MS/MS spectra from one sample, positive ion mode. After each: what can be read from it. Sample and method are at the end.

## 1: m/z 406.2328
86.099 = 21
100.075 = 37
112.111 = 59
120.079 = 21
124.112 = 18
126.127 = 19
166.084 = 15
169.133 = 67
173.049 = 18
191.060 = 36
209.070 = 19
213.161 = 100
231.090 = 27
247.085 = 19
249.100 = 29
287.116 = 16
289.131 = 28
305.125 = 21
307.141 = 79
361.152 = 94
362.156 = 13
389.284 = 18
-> Tentative composition C21H32N3O5+. A better scan would help confirm this. Retention time: 233 s.
Annotated peaks: 213.161 C11H21N2O2+; 209.070 C13H9N2O+; 191.060 C13H7N2+; 169.133 C9H17N2O+; 126.127 C8H16N+; 124.112 C8H14N+; 120.079 C8H10N+; 112.111 C7H14N+; 100.075 C5H10NO+

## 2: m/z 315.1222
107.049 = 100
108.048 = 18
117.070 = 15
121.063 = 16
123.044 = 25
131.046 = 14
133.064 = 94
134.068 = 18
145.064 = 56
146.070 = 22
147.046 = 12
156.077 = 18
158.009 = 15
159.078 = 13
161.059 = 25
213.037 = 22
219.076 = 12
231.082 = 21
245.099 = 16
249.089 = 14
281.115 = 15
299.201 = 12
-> C18H19O5+; most likely C18H18O5 as [M+H]+. No structure assigned. Retention time: 233 s.
Ranked candidates for C18H18O5 [M+H]+: 0.05 5-Hydroxyenterolactone, O=C1OCC(Cc2cccc(O)c2)C1Cc1cc(O)cc(O)c1; 0.05 6-Hydroxyenterolactone, O=C1OCC(Cc2cccc(O)c2)C1Cc1cc(O)ccc1O; 0.05 4'-Hydroxyenterolactone, O=C1OCC(Cc2ccc(O)c(O)c2)C1Cc1cccc(O)c1; 0.05 4-Hydroxyenterolactone, O=C1OCC(Cc2cccc(O)c2)C1Cc1ccc(O)c(O)c1; 0.03 7-Hydroxyenterolactone, O=C1OCC(Cc2cccc(O)c2)C1C(O)c1cccc(O)c1; 0.77 not listed
Annotated peaks: 249.089 C17H13O2+ loss of CH6O3; 161.059 C10H9O2+; 145.064 C10H9O+; 133.064 C9H9O+; 123.044 C7H7O2+; 121.063 C8H9O+; 117.070 C9H9+; 107.049 C7H7O+

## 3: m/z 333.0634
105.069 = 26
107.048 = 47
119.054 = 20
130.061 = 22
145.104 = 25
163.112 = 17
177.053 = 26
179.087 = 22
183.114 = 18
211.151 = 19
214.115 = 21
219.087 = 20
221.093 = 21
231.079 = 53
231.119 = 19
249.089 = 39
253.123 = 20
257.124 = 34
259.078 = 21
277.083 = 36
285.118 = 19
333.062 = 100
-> Composition C12H14N4NaO4S+; not identified further. Another ion of the same compound would help confirm this. Retention time: 234 s.

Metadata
Sample origin: Mus musculus
MS platform: maXis
Time: day of treatment: d4
Treatment stage: Treatment
Material: feces
Treatment: 2FL in drinking water
Method: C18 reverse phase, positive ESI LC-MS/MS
Tags: Metabolomics
